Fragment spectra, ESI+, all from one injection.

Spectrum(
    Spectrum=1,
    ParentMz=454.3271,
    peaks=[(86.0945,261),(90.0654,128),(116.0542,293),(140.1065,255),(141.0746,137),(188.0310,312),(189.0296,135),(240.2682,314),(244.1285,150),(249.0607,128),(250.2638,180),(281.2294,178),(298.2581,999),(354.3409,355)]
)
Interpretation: Best ion formula, uncertain: C27H45NNaO3+. This ion alone may not settle the call. Much of the strong signal is not assigned to this ion. Retention time: 565 s.

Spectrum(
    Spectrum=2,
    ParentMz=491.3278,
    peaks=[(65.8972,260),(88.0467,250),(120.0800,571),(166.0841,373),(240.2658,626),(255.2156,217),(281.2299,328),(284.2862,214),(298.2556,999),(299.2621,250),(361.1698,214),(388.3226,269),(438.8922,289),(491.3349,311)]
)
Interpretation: Unassigned. Retention time: 555 s.

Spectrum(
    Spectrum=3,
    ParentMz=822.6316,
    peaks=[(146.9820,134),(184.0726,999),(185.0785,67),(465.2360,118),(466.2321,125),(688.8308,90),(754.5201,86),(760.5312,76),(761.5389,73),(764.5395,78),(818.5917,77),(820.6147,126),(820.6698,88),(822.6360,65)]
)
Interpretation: A weak lead: PC O-40:5, C48H88NO7P, [M+H]+. Retention time: 551 s.
Peaks:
- 184.0726 C5H15NO4P+
- 822.6360 precursor

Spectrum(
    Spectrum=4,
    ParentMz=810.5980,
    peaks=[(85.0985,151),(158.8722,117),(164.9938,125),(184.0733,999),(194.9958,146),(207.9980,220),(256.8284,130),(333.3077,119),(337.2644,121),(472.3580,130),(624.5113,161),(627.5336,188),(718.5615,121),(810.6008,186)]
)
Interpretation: Ion C46H85NO8P+, likely [M+H]+ of C46H84NO8P; structure open. Class: Glycerophospholipids. Retention time: 599 s.
Peaks:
- 164.9938 C4H6O5P+
- 184.0733 C5H15NO4P+
- 472.3580 C26H51NO4P+
- 624.5113 C37H71NO4P+
- 627.5336 C41H71O4+
- 810.6008 precursor

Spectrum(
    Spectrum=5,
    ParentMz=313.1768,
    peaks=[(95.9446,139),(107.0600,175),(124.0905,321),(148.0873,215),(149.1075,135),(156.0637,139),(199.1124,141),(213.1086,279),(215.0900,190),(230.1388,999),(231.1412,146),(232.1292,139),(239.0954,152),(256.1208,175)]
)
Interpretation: Small ions: 107.0600 C6H7N2+. Retention time: 795 s.

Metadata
Sample origin: Homo sapiens
Mass spectrometer: maXis
Study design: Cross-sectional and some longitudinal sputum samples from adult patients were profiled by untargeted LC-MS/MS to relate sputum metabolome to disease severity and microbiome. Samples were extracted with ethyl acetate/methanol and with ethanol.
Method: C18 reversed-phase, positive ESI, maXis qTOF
Material: sputum
Data set: Cross Sectional CF Sputum Samples
Repository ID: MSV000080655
